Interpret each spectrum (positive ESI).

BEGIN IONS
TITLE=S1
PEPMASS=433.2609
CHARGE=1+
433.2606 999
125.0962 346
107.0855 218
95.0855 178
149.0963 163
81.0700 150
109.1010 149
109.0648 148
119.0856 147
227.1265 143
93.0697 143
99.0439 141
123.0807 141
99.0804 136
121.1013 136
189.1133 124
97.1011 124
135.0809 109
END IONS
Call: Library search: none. Formula candidates: C22H41O6S+, score 0.16; C25H37O6+, score 0.09. Low-mass fragments fit 119.0856 C9H11+, 109.1010 C8H13+, 107.0855 C8H11+, 97.1011 C7H13+, 95.0855 C7H11+, 93.0697 C7H9+, 81.0700 C6H9+. Observed at 276 s.

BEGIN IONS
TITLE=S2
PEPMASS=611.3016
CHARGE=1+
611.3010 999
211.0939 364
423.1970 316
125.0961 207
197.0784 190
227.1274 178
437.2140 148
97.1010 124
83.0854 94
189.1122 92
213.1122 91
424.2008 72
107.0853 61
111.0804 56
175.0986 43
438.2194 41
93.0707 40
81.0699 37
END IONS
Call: Ion formula probably C29H48NaO12+. Observed at 279 s.
Fragment ions: m/z 81.0699 C6H9+; m/z 83.0854 C6H11+; m/z 93.0707 C7H9+; m/z 97.1010 C7H13+; m/z 107.0853 C8H11+; m/z 111.0804 C7H11O+; m/z 189.1122 C9H17O4+; m/z 197.0784 C8H14NaO4+; m/z 211.0939 C9H16NaO4+; m/z 213.1122 C11H17O4+; m/z 227.1274 C12H19O4+; m/z 423.1970 C20H32NaO8+ (loss of C9H16O4); m/z 611.3010 precursor

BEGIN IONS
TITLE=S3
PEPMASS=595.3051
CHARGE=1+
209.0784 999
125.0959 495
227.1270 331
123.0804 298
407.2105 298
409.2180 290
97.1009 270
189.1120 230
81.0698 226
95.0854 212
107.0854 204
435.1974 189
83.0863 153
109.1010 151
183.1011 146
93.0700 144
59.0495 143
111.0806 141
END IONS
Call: Ion formula probably C29H48NaO11+. Another ion of the same compound would help confirm this. Observed at 277 s.
Fragment ions: m/z 59.0495 C3H7O+; m/z 81.0698 C6H9+; m/z 83.0863 C6H11+; m/z 93.0700 C7H9+; m/z 95.0854 C7H11+; m/z 97.1009 C7H13+; m/z 107.0854 C8H11+; m/z 109.1010 C8H13+; m/z 111.0806 C7H11O+; m/z 183.1011 C10H15O3+; m/z 189.1120 C9H17O4+; m/z 209.0784 C9H14NaO4+; m/z 409.2180 C20H34NaO7+ (loss of C9H14O4); m/z 435.1974 C21H32NaO8+ (loss of C8H16O3)

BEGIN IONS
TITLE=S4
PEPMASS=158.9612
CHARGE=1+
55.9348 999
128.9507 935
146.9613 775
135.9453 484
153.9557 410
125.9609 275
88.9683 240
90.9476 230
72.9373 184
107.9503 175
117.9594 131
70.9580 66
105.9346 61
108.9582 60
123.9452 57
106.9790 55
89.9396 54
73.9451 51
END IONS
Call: Reads as inorganic or metal-containing ion. Observed at 281 s.

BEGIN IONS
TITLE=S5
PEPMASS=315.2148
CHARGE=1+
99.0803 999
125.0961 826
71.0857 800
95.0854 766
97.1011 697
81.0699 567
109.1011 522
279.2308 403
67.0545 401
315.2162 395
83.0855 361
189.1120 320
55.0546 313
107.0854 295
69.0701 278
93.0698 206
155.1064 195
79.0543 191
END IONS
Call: C17H31O5+; most likely C17H30O5 as [M+H]+. No structure assigned. Observed at 280 s.
Fragment ions: m/z 55.0546 C4H7+; m/z 67.0545 C5H7+; m/z 69.0701 C5H9+; m/z 71.0857 C5H11+; m/z 79.0543 C6H7+; m/z 81.0699 C6H9+; m/z 83.0855 C6H11+; m/z 93.0698 C7H9+; m/z 95.0854 C7H11+; m/z 97.1011 C7H13+; m/z 99.0803 C6H11O+; m/z 107.0854 C8H11+; m/z 109.1011 C8H13+; m/z 155.1064 C9H15O2+ (loss of C8H16O3); m/z 189.1120 C9H17O4+ (loss of C8H14O); m/z 315.2162 precursor

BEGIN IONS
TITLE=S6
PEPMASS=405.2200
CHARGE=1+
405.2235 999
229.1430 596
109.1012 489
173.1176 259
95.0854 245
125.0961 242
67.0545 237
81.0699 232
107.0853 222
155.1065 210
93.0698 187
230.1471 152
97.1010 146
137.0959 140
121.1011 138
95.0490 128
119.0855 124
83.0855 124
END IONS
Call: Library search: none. No confident formula. Low-mass fragments fit 119.0855 C9H11+, 109.1012 C8H13+, 107.0853 C8H11+, 97.1010 C7H13+, 95.0854 C7H11+, 93.0698 C7H9+, 83.0855 C6H11+, 81.0699 C6H9+, 67.0545 C5H7+. Observed at 276 s.

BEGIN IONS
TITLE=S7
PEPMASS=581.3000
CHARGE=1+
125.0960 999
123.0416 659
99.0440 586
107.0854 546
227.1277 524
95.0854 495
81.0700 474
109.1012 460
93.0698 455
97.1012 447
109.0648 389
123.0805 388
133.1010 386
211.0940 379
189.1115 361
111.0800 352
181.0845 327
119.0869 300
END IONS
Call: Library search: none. No confident formula. Low-mass fragments fit 133.1010 C10H13+, 109.1012 C8H13+, 107.0854 C8H11+, 97.1012 C7H13+, 95.0854 C7H11+, 93.0698 C7H9+, 81.0700 C6H9+. Observed at 279 s.

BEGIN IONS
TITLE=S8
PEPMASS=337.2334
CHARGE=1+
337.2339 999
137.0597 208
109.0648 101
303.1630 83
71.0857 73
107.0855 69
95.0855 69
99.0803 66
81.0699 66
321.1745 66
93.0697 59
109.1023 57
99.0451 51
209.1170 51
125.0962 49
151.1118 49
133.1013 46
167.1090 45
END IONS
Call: Ion formula probably C18H34NaO4+. This scan alone may not settle the call. Observed at 281 s.
Possible structures for C18H34O4 [M+Na]+ (probability): 18-hydroxy-(9,10)-epoxy-octadecanoate, O=C(O)CCCCCCCC1OC1CCCCCCCCO: 0.18; other: 0.82
Fragment ions: m/z 71.0857 C5H11+; m/z 81.0699 C6H9+; m/z 93.0697 C7H9+; m/z 95.0855 C7H11+; m/z 99.0451 C5H7O2+; m/z 99.0803 C6H11O+; m/z 107.0855 C8H11+; m/z 109.0648 C7H9O+; m/z 109.1023 C8H13+; m/z 133.1013 C10H13+; m/z 137.0597 C8H9O2+; m/z 151.1118 C10H15O+ (loss of C8H19NaO3); m/z 337.2339 precursor

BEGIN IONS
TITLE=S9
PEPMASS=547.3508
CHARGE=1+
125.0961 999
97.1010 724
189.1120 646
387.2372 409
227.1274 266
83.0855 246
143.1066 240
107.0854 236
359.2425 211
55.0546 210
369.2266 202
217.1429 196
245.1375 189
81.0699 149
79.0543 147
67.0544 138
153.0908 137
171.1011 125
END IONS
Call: C28H51O10+; most likely C28H50O10 as [M+H]+. No structure assigned. Observed at 278 s.
Fragment ions: m/z 55.0546 C4H7+; m/z 67.0544 C5H7+; m/z 79.0543 C6H7+; m/z 81.0699 C6H9+; m/z 83.0855 C6H11+; m/z 97.1010 C7H13+; m/z 107.0854 C8H11+; m/z 143.1066 C8H15O2+; m/z 153.0908 C9H13O2+; m/z 171.1011 C9H15O3+; m/z 189.1120 C9H17O4+; m/z 217.1429 C11H21O4+; m/z 227.1274 C12H19O4+; m/z 245.1375 C12H21O5+; m/z 359.2425 C19H35O6+ (loss of C9H16O4); m/z 369.2266 C20H33O6+ (loss of C8H18O4); m/z 387.2372 C20H35O7+ (loss of C8H16O3)

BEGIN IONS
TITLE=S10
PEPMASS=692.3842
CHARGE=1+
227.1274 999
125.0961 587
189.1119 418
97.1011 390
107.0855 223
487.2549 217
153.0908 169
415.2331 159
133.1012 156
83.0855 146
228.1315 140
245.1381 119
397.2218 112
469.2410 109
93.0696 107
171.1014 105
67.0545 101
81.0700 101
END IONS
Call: C33H58NO14+; most likely C33H54O14 as [M+NH4]+. No structure assigned. This scan alone may not settle the call. Observed at 278 s.
Fragment ions: m/z 67.0545 C5H7+; m/z 81.0700 C6H9+; m/z 83.0855 C6H11+; m/z 93.0696 C7H9+; m/z 97.1011 C7H13+; m/z 107.0855 C8H11+; m/z 133.1012 C10H13+; m/z 153.0908 C9H13O2+; m/z 171.1014 C9H15O3+; m/z 189.1119 C9H17O4+; m/z 227.1274 C12H19O4+; m/z 245.1381 C12H21O5+; m/z 397.2218 C21H33O7+; m/z 415.2331 C21H35O8+; m/z 469.2410 C24H37O9+; m/z 487.2549 C24H39O10+

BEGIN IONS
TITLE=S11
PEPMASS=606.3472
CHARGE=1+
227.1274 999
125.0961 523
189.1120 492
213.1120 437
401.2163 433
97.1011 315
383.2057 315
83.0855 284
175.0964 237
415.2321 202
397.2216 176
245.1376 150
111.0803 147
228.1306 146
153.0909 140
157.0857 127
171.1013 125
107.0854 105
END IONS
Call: Ion formula probably C29H52NO12+. Observed at 279 s.
Fragment ions: m/z 83.0855 C6H11+; m/z 97.1011 C7H13+; m/z 107.0854 C8H11+; m/z 111.0803 C7H11O+; m/z 153.0909 C9H13O2+; m/z 157.0857 C8H13O3+; m/z 171.1013 C9H15O3+; m/z 175.0964 C8H15O4+; m/z 189.1120 C9H17O4+; m/z 213.1120 C11H17O4+; m/z 227.1274 C12H19O4+; m/z 245.1376 C12H21O5+; m/z 383.2057 C20H31O7+; m/z 397.2216 C21H33O7+; m/z 401.2163 C20H33O8+; m/z 415.2321 C21H35O8+ (loss of C8H17NO4)

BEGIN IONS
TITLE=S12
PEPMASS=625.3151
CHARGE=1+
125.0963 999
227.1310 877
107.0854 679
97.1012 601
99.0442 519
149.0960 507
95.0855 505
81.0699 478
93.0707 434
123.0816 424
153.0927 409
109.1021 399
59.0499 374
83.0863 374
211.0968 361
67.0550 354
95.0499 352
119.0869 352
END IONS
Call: Ion formula probably C30H50NaO12+. Observed at 276 s.
Fragment ions: m/z 59.0499 C3H7O+; m/z 67.0550 C5H7+; m/z 81.0699 C6H9+; m/z 83.0863 C6H11+; m/z 93.0707 C7H9+; m/z 95.0499 C6H7O+; m/z 95.0855 C7H11+; m/z 97.1012 C7H13+; m/z 99.0442 C5H7O2+; m/z 107.0854 C8H11+; m/z 109.1021 C8H13+; m/z 119.0869 C9H11+; m/z 211.0968 C11H15O4+

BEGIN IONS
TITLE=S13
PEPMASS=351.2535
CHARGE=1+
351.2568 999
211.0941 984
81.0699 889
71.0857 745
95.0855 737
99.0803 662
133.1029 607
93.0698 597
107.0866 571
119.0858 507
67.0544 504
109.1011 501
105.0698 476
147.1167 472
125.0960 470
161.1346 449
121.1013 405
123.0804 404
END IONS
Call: Ion formula probably C21H35O4+. Observed at 278 s.
Fragment ions: m/z 67.0544 C5H7+; m/z 71.0857 C5H11+; m/z 81.0699 C6H9+; m/z 93.0698 C7H9+; m/z 95.0855 C7H11+; m/z 99.0803 C6H11O+; m/z 105.0698 C8H9+; m/z 107.0866 C8H11+; m/z 109.1011 C8H13+; m/z 119.0858 C9H11+; m/z 147.1167 C11H15+; m/z 351.2568 precursor

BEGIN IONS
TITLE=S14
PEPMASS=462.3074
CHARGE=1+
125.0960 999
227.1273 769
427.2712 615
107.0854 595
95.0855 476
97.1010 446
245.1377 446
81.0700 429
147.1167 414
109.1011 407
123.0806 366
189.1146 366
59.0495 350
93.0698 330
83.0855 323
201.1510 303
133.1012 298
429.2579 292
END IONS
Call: Ion formula probably C23H44NO8+. Observed at 277 s.
Fragment ions: m/z 59.0495 C3H7O+; m/z 81.0700 C6H9+; m/z 83.0855 C6H11+; m/z 93.0698 C7H9+; m/z 95.0855 C7H11+; m/z 97.1010 C7H13+; m/z 107.0854 C8H11+; m/z 109.1011 C8H13+; m/z 133.1012 C10H13+; m/z 147.1167 C11H15+; m/z 227.1273 C12H19O4+; m/z 245.1377 C12H21O5+; m/z 427.2712 C23H39O7+ (loss of H2O + NH3)

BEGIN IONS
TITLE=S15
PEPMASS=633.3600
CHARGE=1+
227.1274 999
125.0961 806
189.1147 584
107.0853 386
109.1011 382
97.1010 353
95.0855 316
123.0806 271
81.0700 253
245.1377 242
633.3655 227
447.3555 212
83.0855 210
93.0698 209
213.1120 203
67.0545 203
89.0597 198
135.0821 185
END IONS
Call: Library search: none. No confident formula. Low-mass fragments fit 109.1011 C8H13+, 107.0853 C8H11+, 97.1010 C7H13+, 95.0855 C7H11+, 93.0698 C7H9+, 89.0597 C4H9O2+, 83.0855 C6H11+, 81.0700 C6H9+, 67.0545 C5H7+. Possible markers: 89.0597 (polyethylene glycol unit). Observed at 279 s.

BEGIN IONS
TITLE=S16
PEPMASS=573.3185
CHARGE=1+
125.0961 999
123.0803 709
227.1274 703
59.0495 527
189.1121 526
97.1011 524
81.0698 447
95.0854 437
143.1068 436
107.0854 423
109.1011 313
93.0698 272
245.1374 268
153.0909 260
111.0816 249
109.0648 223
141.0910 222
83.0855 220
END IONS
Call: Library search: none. Formula candidates: C36H45O6+, score 0.15. Low-mass fragments fit 111.0816 C7H11O+, 109.1011 C8H13+, 107.0854 C8H11+, 97.1011 C7H13+, 95.0854 C7H11+, 93.0698 C7H9+, 83.0855 C6H11+, 81.0698 C6H9+, 59.0495 C3H7O+. Observed at 277 s.

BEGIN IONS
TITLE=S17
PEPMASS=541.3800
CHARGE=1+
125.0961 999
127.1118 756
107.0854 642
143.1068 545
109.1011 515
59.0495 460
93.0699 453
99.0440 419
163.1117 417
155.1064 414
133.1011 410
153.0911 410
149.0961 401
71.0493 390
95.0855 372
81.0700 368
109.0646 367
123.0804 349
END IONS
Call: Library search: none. No confident formula. Low-mass fragments fit 133.1011 C10H13+, 109.1011 C8H13+, 107.0854 C8H11+, 95.0855 C7H11+, 93.0699 C7H9+, 81.0700 C6H9+, 59.0495 C3H7O+. Observed at 278 s.

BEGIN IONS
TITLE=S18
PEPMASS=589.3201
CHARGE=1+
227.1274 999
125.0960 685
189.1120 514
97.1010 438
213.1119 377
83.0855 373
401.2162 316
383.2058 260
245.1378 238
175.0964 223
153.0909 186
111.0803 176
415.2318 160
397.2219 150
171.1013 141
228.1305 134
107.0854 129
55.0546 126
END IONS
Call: Ion formula probably C29H49O12+. Observed at 280 s.
Fragment ions: m/z 55.0546 C4H7+; m/z 83.0855 C6H11+; m/z 97.1010 C7H13+; m/z 107.0854 C8H11+; m/z 111.0803 C7H11O+; m/z 153.0909 C9H13O2+; m/z 171.1013 C9H15O3+; m/z 175.0964 C8H15O4+; m/z 189.1120 C9H17O4+; m/z 213.1119 C11H17O4+; m/z 227.1274 C12H19O4+; m/z 245.1378 C12H21O5+; m/z 383.2058 C20H31O7+; m/z 397.2219 C21H33O7+ (loss of C8H16O5); m/z 401.2162 C20H33O8+ (loss of C9H16O4); m/z 415.2318 C21H35O8+ (loss of C8H14O4)

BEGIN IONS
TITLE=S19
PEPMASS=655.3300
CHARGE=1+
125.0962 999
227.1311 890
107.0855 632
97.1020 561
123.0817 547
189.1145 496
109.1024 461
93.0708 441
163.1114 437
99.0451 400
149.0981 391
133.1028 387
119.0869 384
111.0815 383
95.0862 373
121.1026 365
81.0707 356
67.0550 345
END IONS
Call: Ion formula probably C31H52NaO13+. Observed at 277 s.
Fragment ions: m/z 67.0550 C5H7+; m/z 81.0707 C6H9+; m/z 93.0708 C7H9+; m/z 95.0862 C7H11+; m/z 97.1020 C7H13+; m/z 99.0451 C5H7O2+; m/z 107.0855 C8H11+; m/z 109.1024 C8H13+; m/z 111.0815 C7H11O+; m/z 119.0869 C9H11+; m/z 163.1114 C11H15O+

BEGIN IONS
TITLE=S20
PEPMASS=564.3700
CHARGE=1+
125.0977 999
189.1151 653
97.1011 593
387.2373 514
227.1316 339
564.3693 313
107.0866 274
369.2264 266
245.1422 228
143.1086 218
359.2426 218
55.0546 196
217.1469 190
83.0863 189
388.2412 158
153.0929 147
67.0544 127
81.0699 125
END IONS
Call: Ion formula C28H54NO10+; adduct and structure open. Observed at 279 s.
Fragment ions: m/z 55.0546 C4H7+; m/z 67.0544 C5H7+; m/z 81.0699 C6H9+; m/z 83.0863 C6H11+; m/z 97.1011 C7H13+; m/z 107.0866 C8H11+; m/z 359.2426 C19H35O6+; m/z 387.2373 C20H35O7+ (loss of C8H19NO3); m/z 564.3693 precursor

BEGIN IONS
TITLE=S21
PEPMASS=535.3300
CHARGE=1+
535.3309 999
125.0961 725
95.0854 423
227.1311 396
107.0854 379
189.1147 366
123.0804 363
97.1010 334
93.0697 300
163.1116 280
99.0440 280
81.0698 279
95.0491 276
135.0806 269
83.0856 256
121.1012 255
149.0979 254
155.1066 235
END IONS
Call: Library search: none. No confident formula. Low-mass fragments fit 107.0854 C8H11+, 97.1010 C7H13+, 95.0854 C7H11+, 93.0697 C7H9+, 83.0856 C6H11+, 81.0698 C6H9+. Observed at 281 s.

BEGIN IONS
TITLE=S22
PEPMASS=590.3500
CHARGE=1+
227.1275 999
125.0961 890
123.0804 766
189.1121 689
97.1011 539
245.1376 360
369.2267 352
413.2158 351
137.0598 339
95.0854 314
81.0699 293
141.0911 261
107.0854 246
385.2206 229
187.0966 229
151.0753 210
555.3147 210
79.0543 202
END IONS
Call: Ion formula probably C29H52NO11+. Observed at 276 s.
Fragment ions: m/z 79.0543 C6H7+; m/z 81.0699 C6H9+; m/z 95.0854 C7H11+; m/z 97.1011 C7H13+; m/z 107.0854 C8H11+; m/z 137.0598 C8H9O2+; m/z 141.0911 C8H13O2+; m/z 151.0753 C9H11O2+; m/z 187.0966 C9H15O4+; m/z 189.1121 C9H17O4+; m/z 227.1275 C12H19O4+; m/z 245.1376 C12H21O5+; m/z 369.2267 C20H33O6+; m/z 385.2206 C20H33O7+; m/z 413.2158 C21H33O8+ (loss of C8H19NO3); m/z 555.3147 C29H47O10+ (loss of H2O + NH3)

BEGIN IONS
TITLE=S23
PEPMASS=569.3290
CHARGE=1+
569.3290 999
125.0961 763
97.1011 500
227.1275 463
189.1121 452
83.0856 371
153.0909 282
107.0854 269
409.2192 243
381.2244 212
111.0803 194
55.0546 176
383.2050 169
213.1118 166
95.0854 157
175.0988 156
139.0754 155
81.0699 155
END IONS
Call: Ion formula probably C28H50NaO10+. Observed at 279 s.
Fragment ions: m/z 55.0546 C4H7+; m/z 81.0699 C6H9+; m/z 83.0856 C6H11+; m/z 95.0854 C7H11+; m/z 97.1011 C7H13+; m/z 107.0854 C8H11+; m/z 111.0803 C7H11O+; m/z 139.0754 C8H11O2+; m/z 153.0909 C9H13O2+; m/z 189.1121 C9H17O4+; m/z 213.1118 C11H17O4+; m/z 227.1275 C12H19O4+; m/z 409.2192 C20H34NaO7+ (loss of C8H16O3); m/z 569.3290 precursor

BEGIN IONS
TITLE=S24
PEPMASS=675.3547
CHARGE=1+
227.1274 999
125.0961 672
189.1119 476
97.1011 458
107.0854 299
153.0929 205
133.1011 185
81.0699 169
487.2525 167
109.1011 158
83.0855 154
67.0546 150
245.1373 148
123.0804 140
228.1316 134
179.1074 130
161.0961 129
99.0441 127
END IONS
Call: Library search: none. No confident formula. Low-mass fragments fit 133.1011 C10H13+, 109.1011 C8H13+, 107.0854 C8H11+, 97.1011 C7H13+, 83.0855 C6H11+, 81.0699 C6H9+, 67.0546 C5H7+. Observed at 278 s.

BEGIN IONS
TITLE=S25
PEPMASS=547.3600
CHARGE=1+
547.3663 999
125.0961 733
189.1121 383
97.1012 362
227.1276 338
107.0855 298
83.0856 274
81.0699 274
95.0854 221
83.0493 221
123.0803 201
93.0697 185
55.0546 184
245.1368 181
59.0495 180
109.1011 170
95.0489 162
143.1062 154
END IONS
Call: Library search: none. Formula candidates: C32H51O7+, score 0.22. Low-mass fragments fit 109.1011 C8H13+, 107.0855 C8H11+, 97.1012 C7H13+, 95.0854 C7H11+, 93.0697 C7H9+, 83.0856 C6H11+, 81.0699 C6H9+, 59.0495 C3H7O+, 55.0546 C4H7+. Observed at 281 s.

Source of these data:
Species: Homo sapiens
Acquired on: Q Exactive
Preparation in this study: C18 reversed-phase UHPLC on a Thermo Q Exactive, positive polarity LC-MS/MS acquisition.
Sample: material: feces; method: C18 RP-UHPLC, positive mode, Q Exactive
Data set: ONR HumanStudy
